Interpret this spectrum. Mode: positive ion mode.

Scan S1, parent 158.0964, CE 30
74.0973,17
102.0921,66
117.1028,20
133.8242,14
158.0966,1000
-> Best ion formula, uncertain: C11H12N+. A better scan would help confirm this. Eluted at 741 s.

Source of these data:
Source: Homo sapiens
Instrument: Thermo Q Exactive Orbitrap
Material: cultured cells
Strain: T24 bladder cancer cell line
Treatment: normoxia (control)
Time: 24 h
Method: positive mode, reversed phase
Run details: sample source: T24 cells
Study: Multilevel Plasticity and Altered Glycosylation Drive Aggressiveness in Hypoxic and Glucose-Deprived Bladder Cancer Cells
